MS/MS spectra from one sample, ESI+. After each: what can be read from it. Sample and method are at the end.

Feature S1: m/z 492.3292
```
m_z = 89.0597 ab = 121
m_z = 133.0854 ab = 106
m_z = 144.0759 ab = 48
m_z = 188.1021 ab = 50
m_z = 239.2363 ab = 62 ann = C16H31O+
m_z = 283.2631 ab = 999 ann = C18H35O2+
m_z = 284.2668 ab = 211
```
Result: Tentative composition C28H46NO6+. This scan alone may not settle the call. (p = 0.74). Elutes at 7.3 min.

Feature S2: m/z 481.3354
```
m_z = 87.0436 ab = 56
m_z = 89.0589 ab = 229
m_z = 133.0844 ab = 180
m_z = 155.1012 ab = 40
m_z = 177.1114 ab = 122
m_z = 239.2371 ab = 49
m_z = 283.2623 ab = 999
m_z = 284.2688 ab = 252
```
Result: By mass alone: 89.0589 C4H9O2+, 87.0436 C4H7O2+. Commonly read as 89.0589 (polyethylene glycol unit), though other structures fit. Elutes at 7.4 min.

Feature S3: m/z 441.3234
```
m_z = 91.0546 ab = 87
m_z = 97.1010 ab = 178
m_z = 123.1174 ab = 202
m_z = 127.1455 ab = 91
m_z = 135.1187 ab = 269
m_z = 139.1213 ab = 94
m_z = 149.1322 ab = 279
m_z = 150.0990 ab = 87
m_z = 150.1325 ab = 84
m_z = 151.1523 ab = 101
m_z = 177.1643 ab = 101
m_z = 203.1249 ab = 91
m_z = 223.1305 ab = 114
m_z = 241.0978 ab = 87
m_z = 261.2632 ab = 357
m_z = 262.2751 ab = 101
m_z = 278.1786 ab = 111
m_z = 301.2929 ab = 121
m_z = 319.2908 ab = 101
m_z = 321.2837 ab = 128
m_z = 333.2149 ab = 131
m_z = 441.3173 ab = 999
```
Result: Tentative composition C25H45O6+. This scan alone may not settle the call. Elutes at 7.3 min.

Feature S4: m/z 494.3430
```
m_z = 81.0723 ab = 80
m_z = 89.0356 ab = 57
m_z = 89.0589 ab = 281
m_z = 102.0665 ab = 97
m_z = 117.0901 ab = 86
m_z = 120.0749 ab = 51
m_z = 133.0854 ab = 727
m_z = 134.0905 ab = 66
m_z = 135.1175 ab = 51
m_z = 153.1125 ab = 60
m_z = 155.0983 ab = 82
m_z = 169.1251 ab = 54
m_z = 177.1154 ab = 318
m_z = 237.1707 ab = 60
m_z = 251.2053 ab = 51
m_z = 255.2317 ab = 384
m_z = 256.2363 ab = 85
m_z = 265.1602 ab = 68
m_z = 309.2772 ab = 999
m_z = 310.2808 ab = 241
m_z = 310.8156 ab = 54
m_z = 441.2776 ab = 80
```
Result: By mass alone: 153.1125 C7H13N4+, 135.1175 C10H15+, 89.0589 C4H9O2+. Commonly read as 89.0589 (polyethylene glycol unit), though other structures fit. Elutes at 7.5 min.

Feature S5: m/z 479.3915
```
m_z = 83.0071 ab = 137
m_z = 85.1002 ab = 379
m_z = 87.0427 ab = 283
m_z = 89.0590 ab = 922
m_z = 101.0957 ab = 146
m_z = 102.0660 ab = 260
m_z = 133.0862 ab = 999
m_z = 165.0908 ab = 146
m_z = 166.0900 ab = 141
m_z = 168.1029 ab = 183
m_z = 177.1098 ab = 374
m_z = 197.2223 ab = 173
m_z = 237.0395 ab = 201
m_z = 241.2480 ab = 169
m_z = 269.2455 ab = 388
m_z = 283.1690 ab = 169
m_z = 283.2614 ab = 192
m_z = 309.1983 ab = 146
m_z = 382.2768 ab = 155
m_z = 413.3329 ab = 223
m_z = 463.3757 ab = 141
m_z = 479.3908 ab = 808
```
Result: Tentative composition C26H55O7+. This scan alone may not settle the call. Elutes at 7.3 min.

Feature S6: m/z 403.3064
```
m_z = 120.0781 ab = 89
m_z = 147.0660 ab = 52
m_z = 156.9986 ab = 42
m_z = 166.0875 ab = 138
m_z = 244.1722 ab = 45
m_z = 255.2309 ab = 86 ann = C16H31O2+
m_z = 283.1913 ab = 72
m_z = 283.2622 ab = 999 ann = C18H35O2+
m_z = 284.2645 ab = 169
m_z = 401.2982 ab = 66
```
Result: Tentatively 2-[2-(2-hexadecanoyloxyethoxy)ethoxy]acetic acid, CCCCCCCCCCCCCCCC(=O)OCCOCCOCC(=O)O or a related isomer (C22H42O6, [M+H]+). (p = 0.69). Elutes at 7.5 min.
Possible structures for C22H42O6 [M+H]+ (probability): 2-[2-(2-hexadecanoyloxyethoxy)ethoxy]acetic acid, CCCCCCCCCCCCCCCC(=O)OCCOCCOCC(=O)O: 69% | other: 31%

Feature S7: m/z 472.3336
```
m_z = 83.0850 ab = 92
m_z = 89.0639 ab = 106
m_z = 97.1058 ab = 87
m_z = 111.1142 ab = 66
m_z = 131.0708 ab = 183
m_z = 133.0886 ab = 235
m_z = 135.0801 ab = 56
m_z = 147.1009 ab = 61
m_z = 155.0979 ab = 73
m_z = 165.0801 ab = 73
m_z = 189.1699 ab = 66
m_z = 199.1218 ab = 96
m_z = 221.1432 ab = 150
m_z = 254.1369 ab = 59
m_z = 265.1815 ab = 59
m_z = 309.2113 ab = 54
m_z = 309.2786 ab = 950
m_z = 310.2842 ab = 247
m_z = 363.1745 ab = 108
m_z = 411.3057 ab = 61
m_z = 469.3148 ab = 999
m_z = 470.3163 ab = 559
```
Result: By mass alone: 131.0708 C6H11O3+, 83.0850 C6H11+. Elutes at 7.5 min.

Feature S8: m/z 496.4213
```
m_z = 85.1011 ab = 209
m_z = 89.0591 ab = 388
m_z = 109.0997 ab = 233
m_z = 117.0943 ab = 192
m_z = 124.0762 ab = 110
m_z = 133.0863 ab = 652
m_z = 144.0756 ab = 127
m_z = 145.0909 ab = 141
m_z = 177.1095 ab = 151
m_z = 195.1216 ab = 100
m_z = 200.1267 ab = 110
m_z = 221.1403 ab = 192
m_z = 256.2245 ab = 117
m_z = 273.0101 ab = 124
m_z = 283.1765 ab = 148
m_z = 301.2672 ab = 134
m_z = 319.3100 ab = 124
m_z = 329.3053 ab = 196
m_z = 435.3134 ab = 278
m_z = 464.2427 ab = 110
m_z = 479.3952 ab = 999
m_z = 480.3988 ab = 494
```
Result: C26H58NO7+; most likely C26H54O7 as [M+NH4]+. No structure assigned. Elutes at 7.3 min.

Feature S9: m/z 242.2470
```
m_z = 81.0703 ab = 88 ann = C6H9+
m_z = 85.1010 ab = 346 ann = C6H13+
m_z = 100.1145 ab = 83
m_z = 139.0737 ab = 70
m_z = 195.1548 ab = 68
m_z = 205.1760 ab = 65
m_z = 224.2317 ab = 60
m_z = 225.2378 ab = 70
m_z = 242.2448 ab = 999 ann = C15H32NO+ (precursor)
```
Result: Tentative composition C15H32NO+. (p = 0.83). Elutes at 7.6 min.

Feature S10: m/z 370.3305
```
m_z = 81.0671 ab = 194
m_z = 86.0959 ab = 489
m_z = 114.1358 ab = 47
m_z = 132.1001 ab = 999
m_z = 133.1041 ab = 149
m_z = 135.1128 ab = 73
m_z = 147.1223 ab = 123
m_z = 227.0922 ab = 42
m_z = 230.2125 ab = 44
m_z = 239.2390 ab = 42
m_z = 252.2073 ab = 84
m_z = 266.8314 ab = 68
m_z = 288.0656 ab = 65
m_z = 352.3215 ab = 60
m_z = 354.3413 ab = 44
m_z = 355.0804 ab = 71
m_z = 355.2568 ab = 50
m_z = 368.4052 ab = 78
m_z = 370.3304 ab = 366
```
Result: Composition C22H44NO3+; not identified further. This scan alone may not settle the call. Some main peaks are unassigned, so the spectrum may be mixed. Elutes at 7.5 min.

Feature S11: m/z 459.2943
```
m_z = 87.0432 ab = 81 ann = C4H7O2+
m_z = 89.0590 ab = 177 ann = C4H9O2+
m_z = 95.0841 ab = 45
m_z = 102.0659 ab = 58
m_z = 133.0846 ab = 331
m_z = 171.1333 ab = 55
m_z = 175.0828 ab = 46
m_z = 177.1138 ab = 63
m_z = 177.1660 ab = 42
m_z = 283.2620 ab = 999 ann = C18H35O2+
m_z = 310.3422 ab = 40
m_z = 455.9469 ab = 50
m_z = 457.3469 ab = 64
m_z = 459.2948 ab = 787 ann = C24H43O8+ (precursor)
```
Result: Tentative composition C24H43O8+. This scan alone may not settle the call. (p = 0.80). Elutes at 7.4 min.

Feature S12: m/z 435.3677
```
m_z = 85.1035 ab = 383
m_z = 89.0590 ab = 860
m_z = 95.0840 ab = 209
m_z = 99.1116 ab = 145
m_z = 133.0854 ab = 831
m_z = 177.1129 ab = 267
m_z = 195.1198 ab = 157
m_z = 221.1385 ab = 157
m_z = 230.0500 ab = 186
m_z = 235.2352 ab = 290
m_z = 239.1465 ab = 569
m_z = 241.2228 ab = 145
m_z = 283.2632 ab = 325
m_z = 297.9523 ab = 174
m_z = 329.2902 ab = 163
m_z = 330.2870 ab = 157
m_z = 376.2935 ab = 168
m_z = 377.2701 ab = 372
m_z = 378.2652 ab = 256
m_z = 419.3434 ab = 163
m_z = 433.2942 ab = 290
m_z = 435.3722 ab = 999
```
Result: Mass differences fit C3H9N to 376.2935. By mass alone: 89.0590 C4H9O2+. Commonly read as 89.0590 (polyethylene glycol unit), though other structures fit. Elutes at 7.3 min.

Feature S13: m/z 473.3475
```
m_z = 95.0838 ab = 82
m_z = 97.0964 ab = 46
m_z = 115.0733 ab = 64
m_z = 135.0774 ab = 66
m_z = 143.0847 ab = 56 ann = C11H11+
m_z = 148.0781 ab = 84
m_z = 179.1703 ab = 56
m_z = 181.1007 ab = 76 ann = C14H13+
m_z = 203.0892 ab = 48
m_z = 207.1265 ab = 50
m_z = 215.1226 ab = 62
m_z = 283.2306 ab = 98
m_z = 283.2635 ab = 999 ann = C18H35O2+
m_z = 307.2593 ab = 56
m_z = 322.3139 ab = 60
m_z = 334.1039 ab = 52
m_z = 422.2463 ab = 50
m_z = 430.3466 ab = 74
m_z = 470.3192 ab = 277
m_z = 471.3272 ab = 106
m_z = 471.3560 ab = 72
m_z = 473.3477 ab = 148 ann = C26H49O7+ (precursor)
```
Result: Tentative composition C26H49O7+. This scan alone may not settle the call. (p = 0.77). Elutes at 7.5 min.
Possible structures for C26H48O7 [M+H]+ (probability): 6-[2-(2-hexadecanoyloxyethoxy)ethoxy]-6-oxohexanoic acid, CCCCCCCCCCCCCCCC(=O)OCCOCCOC(=O)CCCCC(=O)O (in silico): 6% | bkos#36, CC1OC(OCCCCCCCCCCCCCCCCCC(=O)CC(=O)O)C(O)CC1O: 4% | other: 90%

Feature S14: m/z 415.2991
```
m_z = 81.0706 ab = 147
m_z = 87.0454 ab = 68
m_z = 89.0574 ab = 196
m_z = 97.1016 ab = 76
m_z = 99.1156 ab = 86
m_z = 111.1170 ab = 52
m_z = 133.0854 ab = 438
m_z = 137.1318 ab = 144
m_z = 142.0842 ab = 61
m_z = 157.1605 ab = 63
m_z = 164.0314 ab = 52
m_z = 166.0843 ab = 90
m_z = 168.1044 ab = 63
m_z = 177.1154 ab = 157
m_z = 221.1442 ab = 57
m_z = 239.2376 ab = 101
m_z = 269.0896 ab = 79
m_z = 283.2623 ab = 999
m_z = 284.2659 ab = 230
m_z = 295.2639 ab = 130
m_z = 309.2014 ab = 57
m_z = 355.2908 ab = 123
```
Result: By mass alone: 137.1318 C10H17+, 111.1170 C8H15+, 99.1156 C7H15+, 97.1016 C7H13+, 81.0706 C6H9+. Elutes at 7.4 min.

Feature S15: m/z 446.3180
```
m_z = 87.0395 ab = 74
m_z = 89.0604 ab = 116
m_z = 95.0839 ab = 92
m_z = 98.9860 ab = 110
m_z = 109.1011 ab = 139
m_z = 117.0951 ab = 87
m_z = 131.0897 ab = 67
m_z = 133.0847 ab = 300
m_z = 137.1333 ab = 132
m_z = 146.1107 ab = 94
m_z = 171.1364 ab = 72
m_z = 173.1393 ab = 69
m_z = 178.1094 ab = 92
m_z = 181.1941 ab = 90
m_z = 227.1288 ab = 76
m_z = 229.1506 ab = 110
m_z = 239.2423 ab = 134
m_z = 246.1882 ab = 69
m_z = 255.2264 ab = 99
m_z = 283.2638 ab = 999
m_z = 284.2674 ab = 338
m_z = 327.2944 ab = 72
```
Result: By mass alone: 109.1011 C8H13+, 89.0604 C4H9O2+. Elutes at 7.4 min.

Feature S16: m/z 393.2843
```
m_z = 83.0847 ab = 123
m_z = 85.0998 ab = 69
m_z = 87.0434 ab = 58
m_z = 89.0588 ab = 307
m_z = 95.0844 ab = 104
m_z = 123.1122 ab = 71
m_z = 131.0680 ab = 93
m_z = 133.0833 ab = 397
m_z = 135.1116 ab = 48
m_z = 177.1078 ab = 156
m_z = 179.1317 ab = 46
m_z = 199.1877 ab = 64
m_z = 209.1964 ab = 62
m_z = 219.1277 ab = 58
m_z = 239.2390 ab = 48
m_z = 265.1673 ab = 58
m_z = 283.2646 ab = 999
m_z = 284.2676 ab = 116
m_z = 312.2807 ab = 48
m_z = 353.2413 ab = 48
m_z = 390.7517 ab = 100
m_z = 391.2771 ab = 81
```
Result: By mass alone: 89.0588 C4H9O2+, 87.0434 C4H7O2+, 83.0847 C6H11+. Commonly read as 89.0588 (polyethylene glycol unit), though other structures fit. Elutes at 7.4 min.

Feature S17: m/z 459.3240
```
m_z = 89.0587 ab = 316
m_z = 133.0850 ab = 236
m_z = 177.1123 ab = 114
m_z = 221.1385 ab = 46
m_z = 239.2373 ab = 49 ann = C16H31O+
m_z = 283.2630 ab = 999 ann = C18H35O2+
m_z = 284.2669 ab = 287
```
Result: Tentative composition C27H43N2O4+. This scan alone may not settle the call. (p = 0.67). Elutes at 7.4 min.

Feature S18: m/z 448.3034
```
m_z = 81.0707 ab = 47 ann = C6H9+
m_z = 85.0996 ab = 70
m_z = 87.0454 ab = 62
m_z = 89.0565 ab = 67
m_z = 97.1029 ab = 65
m_z = 98.9837 ab = 115
m_z = 109.0982 ab = 70
m_z = 124.1235 ab = 41
m_z = 133.0824 ab = 82
m_z = 177.1110 ab = 64
m_z = 183.1778 ab = 51
m_z = 195.1254 ab = 42
m_z = 239.2376 ab = 115 ann = C16H31O+
m_z = 255.2353 ab = 176
m_z = 281.1541 ab = 59
m_z = 283.2622 ab = 999 ann = C18H35O2+
m_z = 284.2686 ab = 209
```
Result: Tentative composition C26H42NO5+. This scan alone may not settle the call. (p = 0.85). Elutes at 7.4 min.

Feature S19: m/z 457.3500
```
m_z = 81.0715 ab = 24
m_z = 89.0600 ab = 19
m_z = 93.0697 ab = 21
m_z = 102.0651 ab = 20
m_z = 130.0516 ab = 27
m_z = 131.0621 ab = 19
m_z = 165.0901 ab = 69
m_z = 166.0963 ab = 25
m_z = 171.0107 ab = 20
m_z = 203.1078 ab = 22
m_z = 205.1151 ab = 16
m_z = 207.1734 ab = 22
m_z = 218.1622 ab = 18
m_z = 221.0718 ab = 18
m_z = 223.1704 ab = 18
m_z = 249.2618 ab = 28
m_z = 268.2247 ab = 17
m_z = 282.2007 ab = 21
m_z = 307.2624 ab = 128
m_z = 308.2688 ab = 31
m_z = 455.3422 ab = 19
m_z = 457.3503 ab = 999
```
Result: Tentative composition C26H49O6+. This scan alone may not settle the call. Elutes at 7.3 min.

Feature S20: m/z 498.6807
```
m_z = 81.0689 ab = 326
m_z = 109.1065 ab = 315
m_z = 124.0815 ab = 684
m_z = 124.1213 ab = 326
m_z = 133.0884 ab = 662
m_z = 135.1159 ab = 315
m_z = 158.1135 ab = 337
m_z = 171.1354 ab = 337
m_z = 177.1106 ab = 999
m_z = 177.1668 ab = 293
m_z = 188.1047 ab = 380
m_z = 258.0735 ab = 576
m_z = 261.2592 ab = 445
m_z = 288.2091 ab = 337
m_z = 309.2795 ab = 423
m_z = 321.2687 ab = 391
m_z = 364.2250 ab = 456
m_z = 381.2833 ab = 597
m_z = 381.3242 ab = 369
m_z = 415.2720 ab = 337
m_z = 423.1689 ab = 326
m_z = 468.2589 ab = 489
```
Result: By mass alone: 135.1159 C10H15+, 81.0689 C6H9+. Elutes at 7.4 min.

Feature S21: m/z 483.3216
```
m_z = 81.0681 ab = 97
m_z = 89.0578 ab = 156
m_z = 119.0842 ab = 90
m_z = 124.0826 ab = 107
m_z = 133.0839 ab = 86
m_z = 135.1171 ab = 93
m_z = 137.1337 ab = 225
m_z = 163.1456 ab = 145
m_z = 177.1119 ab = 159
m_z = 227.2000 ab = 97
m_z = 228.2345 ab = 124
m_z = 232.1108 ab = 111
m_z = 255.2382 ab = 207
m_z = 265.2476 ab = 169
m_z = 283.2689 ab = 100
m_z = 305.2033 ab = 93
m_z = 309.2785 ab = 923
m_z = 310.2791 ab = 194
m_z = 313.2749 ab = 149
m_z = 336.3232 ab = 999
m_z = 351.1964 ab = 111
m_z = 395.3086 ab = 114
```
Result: By mass alone: 135.1171 C10H15+. Elutes at 7.5 min.

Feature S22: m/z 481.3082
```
m_z = 89.0579 ab = 90
m_z = 96.0884 ab = 24
m_z = 133.0872 ab = 129
m_z = 171.1396 ab = 30
m_z = 177.1058 ab = 26
m_z = 232.1318 ab = 32
m_z = 239.2360 ab = 31 ann = C16H31O+
m_z = 255.2338 ab = 21
m_z = 256.2391 ab = 28
m_z = 283.2632 ab = 474 ann = C18H35O2+
m_z = 284.2643 ab = 125
m_z = 479.3442 ab = 20
m_z = 481.3090 ab = 999 ann = C29H46KO3+ (precursor)
```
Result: Tentative composition C29H46KO3+. This ion alone may not settle the call. (p = 0.53). Elutes at 7.4 min.

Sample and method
Organism: Homo sapiens
Acquired on: maXis
Study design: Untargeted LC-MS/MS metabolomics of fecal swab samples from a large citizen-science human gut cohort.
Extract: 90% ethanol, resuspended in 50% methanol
Clinical group: healthy
Material: feces
Data set: AmericanGut3K dataset
